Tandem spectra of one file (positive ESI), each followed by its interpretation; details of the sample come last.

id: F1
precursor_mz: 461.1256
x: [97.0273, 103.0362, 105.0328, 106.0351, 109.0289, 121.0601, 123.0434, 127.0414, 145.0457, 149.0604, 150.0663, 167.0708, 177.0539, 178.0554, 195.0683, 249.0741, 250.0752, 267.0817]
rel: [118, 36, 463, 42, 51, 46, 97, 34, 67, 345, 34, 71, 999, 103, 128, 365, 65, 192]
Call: Likely formula C19H24O13 ([M+H]+, ion C19H25O13+). RT 6.4 min.
Annotated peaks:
  97.0273 C5H5O2+
  105.0328 C7H5O+
  109.0289 C6H5O2+
  123.0434 C7H7O2+
  149.0604 C9H9O2+
  167.0708 C9H11O3+
  177.0539 C10H9O3+
  249.0741 C13H13O5+

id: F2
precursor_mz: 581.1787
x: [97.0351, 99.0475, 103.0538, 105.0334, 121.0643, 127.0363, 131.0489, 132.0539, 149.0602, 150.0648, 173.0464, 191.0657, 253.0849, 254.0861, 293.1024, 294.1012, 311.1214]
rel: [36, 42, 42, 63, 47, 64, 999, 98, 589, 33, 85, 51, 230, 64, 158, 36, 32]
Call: Best ion formula, uncertain: C27H33O14+. RT 6.6 min.
Annotated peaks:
  103.0538 C8H7+
  105.0334 C7H5O+
  121.0643 C8H9O+
  131.0489 C9H7O+
  149.0602 C9H9O2+
  253.0849 C16H13O3+
  293.1024 C15H17O6+

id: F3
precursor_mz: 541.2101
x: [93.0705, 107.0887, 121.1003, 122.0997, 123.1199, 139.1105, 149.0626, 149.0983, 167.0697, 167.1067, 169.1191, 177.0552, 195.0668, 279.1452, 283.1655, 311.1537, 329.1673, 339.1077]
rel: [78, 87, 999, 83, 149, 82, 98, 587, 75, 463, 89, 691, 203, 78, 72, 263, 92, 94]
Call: Best ion formula, uncertain: C22H37O15+. Another ion of the same compound would help confirm this. RT 6.9 min.
Annotated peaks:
  93.0705 C7H9+
  121.1003 C9H13+
  139.1105 C9H15O+
  167.0697 C9H11O3+
  167.1067 C10H15O2+
  177.0552 C10H9O3+
  195.0668 C10H11O4+
  279.1452 C12H23O7+

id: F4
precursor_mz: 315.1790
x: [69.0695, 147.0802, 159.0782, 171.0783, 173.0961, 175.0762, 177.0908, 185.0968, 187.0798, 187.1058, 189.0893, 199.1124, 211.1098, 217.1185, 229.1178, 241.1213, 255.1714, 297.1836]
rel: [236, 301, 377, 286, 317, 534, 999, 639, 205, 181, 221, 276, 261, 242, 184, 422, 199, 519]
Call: Likely calcium adduct ion: CaC14H31N2OS+. RT 9.0 min.

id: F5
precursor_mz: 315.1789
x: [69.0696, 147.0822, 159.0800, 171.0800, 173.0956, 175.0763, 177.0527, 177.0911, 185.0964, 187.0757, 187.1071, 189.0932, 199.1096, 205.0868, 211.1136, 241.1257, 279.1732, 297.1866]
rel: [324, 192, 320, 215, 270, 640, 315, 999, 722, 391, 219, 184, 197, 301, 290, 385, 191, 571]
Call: Likely calcium adduct ion: CaC14H31N2OS+. RT 9.0 min.

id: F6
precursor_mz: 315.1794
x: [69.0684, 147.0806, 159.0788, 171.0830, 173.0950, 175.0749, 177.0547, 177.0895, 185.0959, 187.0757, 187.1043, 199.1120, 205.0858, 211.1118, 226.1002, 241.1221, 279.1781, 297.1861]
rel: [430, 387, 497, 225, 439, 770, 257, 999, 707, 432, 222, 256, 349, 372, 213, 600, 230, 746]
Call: Likely calcium adduct ion: CaC14H31N2OS+. RT 9.1 min.

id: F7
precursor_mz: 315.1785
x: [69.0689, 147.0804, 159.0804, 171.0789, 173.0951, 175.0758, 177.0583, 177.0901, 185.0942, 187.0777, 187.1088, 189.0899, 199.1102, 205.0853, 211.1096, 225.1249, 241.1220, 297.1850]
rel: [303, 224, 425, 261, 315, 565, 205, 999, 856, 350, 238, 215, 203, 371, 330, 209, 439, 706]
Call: Likely calcium adduct ion: CaC14H31N2OS+. RT 9.1 min.

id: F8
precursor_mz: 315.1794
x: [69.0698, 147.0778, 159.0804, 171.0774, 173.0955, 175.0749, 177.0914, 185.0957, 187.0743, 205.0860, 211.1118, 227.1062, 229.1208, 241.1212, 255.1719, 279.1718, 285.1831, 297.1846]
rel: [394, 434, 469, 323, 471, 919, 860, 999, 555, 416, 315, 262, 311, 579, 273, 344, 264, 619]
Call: Likely calcium adduct ion: CaC14H31N2OS+. RT 9.3 min.

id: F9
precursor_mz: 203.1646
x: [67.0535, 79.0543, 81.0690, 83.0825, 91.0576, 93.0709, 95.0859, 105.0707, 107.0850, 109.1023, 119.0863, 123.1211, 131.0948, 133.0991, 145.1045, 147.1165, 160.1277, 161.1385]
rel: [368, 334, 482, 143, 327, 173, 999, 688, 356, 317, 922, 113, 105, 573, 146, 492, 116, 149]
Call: Ion formula C11H23O3+; adduct and structure open. This scan alone may not settle the call. RT 10.4 min.
Annotated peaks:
  67.0535 C5H7+ loss of C6H16O3
  79.0543 C6H7+ loss of C5H16O3
  81.0690 C6H9+ loss of C5H14O3
  93.0709 C7H9+ loss of C4H14O3
  95.0859 C7H11+ loss of C4H12O3
  105.0707 C8H9+ loss of C3H14O3
  107.0850 C8H11+ loss of C3H12O3
  109.1023 C8H13+ loss of C3H10O3
  119.0863 C9H11+ loss of C2H12O3
  133.0991 C10H13+ loss of CH10O3

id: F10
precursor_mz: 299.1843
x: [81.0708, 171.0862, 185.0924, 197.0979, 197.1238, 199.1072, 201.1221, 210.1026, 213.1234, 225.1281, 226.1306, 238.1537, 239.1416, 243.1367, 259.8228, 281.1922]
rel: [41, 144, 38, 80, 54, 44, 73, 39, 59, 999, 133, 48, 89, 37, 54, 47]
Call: Ion formula C16H27O5+; adduct and structure open. This scan alone may not settle the call. RT 10.8 min.

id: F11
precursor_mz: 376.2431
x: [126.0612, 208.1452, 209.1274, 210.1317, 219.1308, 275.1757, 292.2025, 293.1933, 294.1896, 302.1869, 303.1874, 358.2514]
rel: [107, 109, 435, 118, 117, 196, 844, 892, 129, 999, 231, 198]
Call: Best ion formula, uncertain: C22H34NO4+. This scan alone may not settle the call. RT 12.8 min.

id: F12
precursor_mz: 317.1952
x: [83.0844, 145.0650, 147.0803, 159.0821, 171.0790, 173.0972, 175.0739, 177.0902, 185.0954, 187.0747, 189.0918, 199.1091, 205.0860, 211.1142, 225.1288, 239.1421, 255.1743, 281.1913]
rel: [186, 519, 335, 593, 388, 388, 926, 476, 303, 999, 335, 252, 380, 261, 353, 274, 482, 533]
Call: Likely calcium adduct ion: CaC16H34OCl+. RT 13.2 min.

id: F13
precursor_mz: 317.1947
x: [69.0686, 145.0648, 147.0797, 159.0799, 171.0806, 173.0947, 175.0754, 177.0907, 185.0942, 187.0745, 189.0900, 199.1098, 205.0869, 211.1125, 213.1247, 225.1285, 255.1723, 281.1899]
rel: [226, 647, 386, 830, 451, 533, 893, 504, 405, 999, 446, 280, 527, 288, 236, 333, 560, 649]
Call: Likely calcium adduct ion: CaC16H34OCl+. RT 13.2 min.

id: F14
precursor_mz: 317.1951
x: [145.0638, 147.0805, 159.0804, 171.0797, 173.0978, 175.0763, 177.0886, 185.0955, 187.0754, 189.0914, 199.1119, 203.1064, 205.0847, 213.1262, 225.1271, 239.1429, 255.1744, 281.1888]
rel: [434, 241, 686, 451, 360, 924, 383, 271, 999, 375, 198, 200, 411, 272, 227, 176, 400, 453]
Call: Likely calcium adduct ion: CaC16H34OCl+. RT 13.3 min.

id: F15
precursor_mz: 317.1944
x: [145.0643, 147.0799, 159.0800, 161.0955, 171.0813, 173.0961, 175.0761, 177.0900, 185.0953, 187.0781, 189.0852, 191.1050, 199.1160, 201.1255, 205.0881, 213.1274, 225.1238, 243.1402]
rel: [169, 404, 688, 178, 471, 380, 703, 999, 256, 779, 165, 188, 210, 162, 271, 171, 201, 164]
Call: Likely calcium adduct ion: CaC16H34OCl+. RT 13.5 min.

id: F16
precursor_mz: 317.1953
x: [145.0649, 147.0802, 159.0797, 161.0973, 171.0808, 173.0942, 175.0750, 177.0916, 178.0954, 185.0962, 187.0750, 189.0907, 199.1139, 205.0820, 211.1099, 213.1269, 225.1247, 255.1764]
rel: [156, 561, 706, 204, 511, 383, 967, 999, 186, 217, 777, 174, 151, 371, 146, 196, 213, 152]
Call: Likely calcium adduct ion: CaC16H34OCl+. RT 13.5 min.

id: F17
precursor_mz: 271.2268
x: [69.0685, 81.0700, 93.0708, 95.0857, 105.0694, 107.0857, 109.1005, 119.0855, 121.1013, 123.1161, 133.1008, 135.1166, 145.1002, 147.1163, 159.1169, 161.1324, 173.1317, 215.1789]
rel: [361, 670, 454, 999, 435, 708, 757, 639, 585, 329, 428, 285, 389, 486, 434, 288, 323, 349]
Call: Best ion formula, uncertain: C16H31O3+. RT 14.9 min.
Annotated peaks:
  69.0685 C5H9+
  81.0700 C6H9+ loss of C10H22O3
  93.0708 C7H9+ loss of C9H22O3
  95.0857 C7H11+ loss of C9H20O3
  105.0694 C8H9+ loss of C8H22O3
  107.0857 C8H11+ loss of C8H20O3
  109.1005 C8H13+ loss of C8H18O3
  119.0855 C9H11+ loss of C7H20O3
  121.1013 C9H13+ loss of C7H18O3
  123.1161 C9H15+ loss of C7H16O3
  133.1008 C10H13+ loss of C6H18O3
  135.1166 C10H15+ loss of C6H16O3
  145.1002 C11H13+ loss of C5H18O3
  147.1163 C11H15+ loss of C5H16O3
  173.1317 C13H17+ loss of C3H14O3

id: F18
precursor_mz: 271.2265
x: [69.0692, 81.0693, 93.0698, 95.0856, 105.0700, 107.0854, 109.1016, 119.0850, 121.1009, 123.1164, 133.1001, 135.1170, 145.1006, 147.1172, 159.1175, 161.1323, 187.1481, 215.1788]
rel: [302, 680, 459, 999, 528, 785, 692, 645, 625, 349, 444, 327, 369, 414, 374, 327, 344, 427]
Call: Best ion formula, uncertain: C16H31O3+. RT 14.9 min.
Annotated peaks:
  69.0692 C5H9+
  81.0693 C6H9+ loss of C10H22O3
  93.0698 C7H9+ loss of C9H22O3
  95.0856 C7H11+ loss of C9H20O3
  105.0700 C8H9+ loss of C8H22O3
  107.0854 C8H11+ loss of C8H20O3
  109.1016 C8H13+ loss of C8H18O3
  119.0850 C9H11+ loss of C7H20O3
  121.1009 C9H13+ loss of C7H18O3
  123.1164 C9H15+ loss of C7H16O3
  133.1001 C10H13+ loss of C6H18O3
  135.1170 C10H15+ loss of C6H16O3
  145.1006 C11H13+ loss of C5H18O3
  147.1172 C11H15+ loss of C5H16O3
  187.1481 C14H19+ loss of C2H12O3

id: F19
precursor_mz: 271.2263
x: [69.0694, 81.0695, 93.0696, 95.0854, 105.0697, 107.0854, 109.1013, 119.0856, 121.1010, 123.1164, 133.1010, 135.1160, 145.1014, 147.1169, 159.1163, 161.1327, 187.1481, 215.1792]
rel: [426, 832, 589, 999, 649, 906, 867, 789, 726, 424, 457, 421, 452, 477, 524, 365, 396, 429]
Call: Best ion formula, uncertain: C16H31O3+. RT 14.9 min.
Annotated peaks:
  69.0694 C5H9+
  81.0695 C6H9+ loss of C10H22O3
  93.0696 C7H9+ loss of C9H22O3
  95.0854 C7H11+ loss of C9H20O3
  105.0697 C8H9+ loss of C8H22O3
  107.0854 C8H11+ loss of C8H20O3
  109.1013 C8H13+ loss of C8H18O3
  119.0856 C9H11+ loss of C7H20O3
  121.1010 C9H13+ loss of C7H18O3
  123.1164 C9H15+ loss of C7H16O3
  133.1010 C10H13+ loss of C6H18O3
  135.1160 C10H15+ loss of C6H16O3
  145.1014 C11H13+ loss of C5H18O3
  147.1169 C11H15+ loss of C5H16O3
  187.1481 C14H19+ loss of C2H12O3

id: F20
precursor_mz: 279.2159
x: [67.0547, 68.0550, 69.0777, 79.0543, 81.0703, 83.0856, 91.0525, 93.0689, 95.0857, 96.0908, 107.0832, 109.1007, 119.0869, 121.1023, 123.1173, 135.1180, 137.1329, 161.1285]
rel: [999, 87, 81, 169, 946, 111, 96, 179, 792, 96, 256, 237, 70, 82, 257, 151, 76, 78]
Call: Best ion formula, uncertain: C14H31O5+. The call may need more than this one scan. RT 15.7 min.
Annotated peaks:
  67.0547 C5H7+
  79.0543 C6H7+
  81.0703 C6H9+ loss of C8H22O5
  83.0856 C6H11+ loss of C8H20O5
  91.0525 C7H7+ loss of C7H24O5
  93.0689 C7H9+ loss of C7H22O5
  95.0857 C7H11+ loss of C7H20O5
  109.1007 C8H13+ loss of C6H18O5
  119.0869 C9H11+ loss of C5H20O5
  121.1023 C9H13+ loss of C5H18O5
  123.1173 C9H15+ loss of C5H16O5
  135.1180 C10H15+ loss of C4H16O5
  137.1329 C10H17+ loss of C4H14O5

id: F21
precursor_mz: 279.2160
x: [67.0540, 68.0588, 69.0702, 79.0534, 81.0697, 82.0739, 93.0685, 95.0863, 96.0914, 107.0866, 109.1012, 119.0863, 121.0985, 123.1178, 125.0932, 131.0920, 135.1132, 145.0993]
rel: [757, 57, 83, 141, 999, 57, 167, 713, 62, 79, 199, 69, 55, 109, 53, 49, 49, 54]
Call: Best ion formula, uncertain: C14H31O5+. The call may need more than this one scan. RT 15.8 min.
Annotated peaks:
  67.0540 C5H7+
  69.0702 C5H9+
  79.0534 C6H7+
  81.0697 C6H9+ loss of C8H22O5
  93.0685 C7H9+ loss of C7H22O5
  95.0863 C7H11+ loss of C7H20O5
  107.0866 C8H11+ loss of C6H20O5
  109.1012 C8H13+ loss of C6H18O5
  119.0863 C9H11+ loss of C5H20O5
  123.1178 C9H15+ loss of C5H16O5
  145.0993 C11H13+ loss of C3H18O5

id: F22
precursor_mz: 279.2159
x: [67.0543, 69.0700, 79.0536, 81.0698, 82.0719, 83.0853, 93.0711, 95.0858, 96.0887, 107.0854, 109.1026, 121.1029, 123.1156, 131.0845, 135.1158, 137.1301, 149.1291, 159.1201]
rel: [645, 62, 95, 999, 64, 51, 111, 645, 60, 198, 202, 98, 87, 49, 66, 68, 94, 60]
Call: Best ion formula, uncertain: C14H31O5+. The call may need more than this one scan. RT 15.8 min.
Annotated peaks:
  67.0543 C5H7+
  69.0700 C5H9+
  79.0536 C6H7+
  81.0698 C6H9+ loss of C8H22O5
  83.0853 C6H11+ loss of C8H20O5
  93.0711 C7H9+ loss of C7H22O5
  95.0858 C7H11+ loss of C7H20O5
  107.0854 C8H11+ loss of C6H20O5
  109.1026 C8H13+ loss of C6H18O5
  121.1029 C9H13+ loss of C5H18O5
  123.1156 C9H15+ loss of C5H16O5
  131.0845 C10H11+ loss of C4H20O5
  135.1158 C10H15+ loss of C4H16O5

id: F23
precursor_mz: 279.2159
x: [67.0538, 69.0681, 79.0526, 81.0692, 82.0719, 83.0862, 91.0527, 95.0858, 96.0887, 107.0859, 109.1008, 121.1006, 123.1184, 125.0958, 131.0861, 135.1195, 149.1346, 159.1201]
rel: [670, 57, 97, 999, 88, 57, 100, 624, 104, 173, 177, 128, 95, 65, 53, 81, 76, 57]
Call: Best ion formula, uncertain: C14H31O5+. The call may need more than this one scan. RT 15.8 min.
Annotated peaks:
  67.0538 C5H7+
  69.0681 C5H9+
  79.0526 C6H7+
  81.0692 C6H9+ loss of C8H22O5
  83.0862 C6H11+ loss of C8H20O5
  91.0527 C7H7+ loss of C7H24O5
  95.0858 C7H11+ loss of C7H20O5
  107.0859 C8H11+ loss of C6H20O5
  109.1008 C8H13+ loss of C6H18O5
  121.1006 C9H13+ loss of C5H18O5
  123.1184 C9H15+ loss of C5H16O5
  125.0958 C8H13O+ loss of C6H18O4
  131.0861 C10H11+ loss of C4H20O5

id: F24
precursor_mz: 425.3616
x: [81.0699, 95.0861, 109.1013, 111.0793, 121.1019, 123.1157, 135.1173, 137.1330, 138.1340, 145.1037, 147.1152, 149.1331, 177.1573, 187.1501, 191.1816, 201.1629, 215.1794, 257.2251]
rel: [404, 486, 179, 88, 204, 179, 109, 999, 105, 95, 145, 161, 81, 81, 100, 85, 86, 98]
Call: Best ion formula, uncertain: C26H49O4+. RT 22.2 min.
Ranked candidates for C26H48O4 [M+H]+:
  8% 9-butanoyloxydocos-13-enoic acid, CCCCCCCCC=CCCCC(CCCCCCCC(=O)O)OC(=O)CCC
  4% 12-octanoyloxyoctadec-9-enoic acid, CCCCCCCC(=O)OC(CC=CCCCCCCCC(=O)O)CCCCCC
  3% 3-decanoyloxyhexadec-9-enoic acid, CCCCCCC=CCCCCCC(CC(=O)O)OC(=O)CCCCCCCCC
  85% other
Annotated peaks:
  81.0699 C6H9+
  95.0861 C7H11+
  109.1013 C8H13+
  111.0793 C7H11O+
  121.1019 C9H13+
  123.1157 C9H15+
  135.1173 C10H15+
  137.1330 C10H17+
  147.1152 C11H15+
  149.1331 C11H17+
  187.1501 C14H19+
  201.1629 C15H21+
  215.1794 C16H23+

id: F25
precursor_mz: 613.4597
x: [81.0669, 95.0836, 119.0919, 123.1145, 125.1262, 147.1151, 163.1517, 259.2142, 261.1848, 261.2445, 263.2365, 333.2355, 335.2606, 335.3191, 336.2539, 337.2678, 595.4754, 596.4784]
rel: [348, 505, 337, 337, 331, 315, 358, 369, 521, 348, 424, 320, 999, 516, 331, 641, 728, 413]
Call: Best ion formula, uncertain: C35H65O8+. This scan alone may not settle the call. RT 23.5 min.

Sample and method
Sample origin: Eremophila falcata
MS platform: micrOTOF-Q II
Study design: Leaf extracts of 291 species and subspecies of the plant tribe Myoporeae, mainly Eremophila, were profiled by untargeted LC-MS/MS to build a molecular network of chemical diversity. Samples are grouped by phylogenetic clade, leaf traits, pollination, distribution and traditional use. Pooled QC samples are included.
Material: leaf extract
Setting: eremean
Phylogenetic clade: h
Project: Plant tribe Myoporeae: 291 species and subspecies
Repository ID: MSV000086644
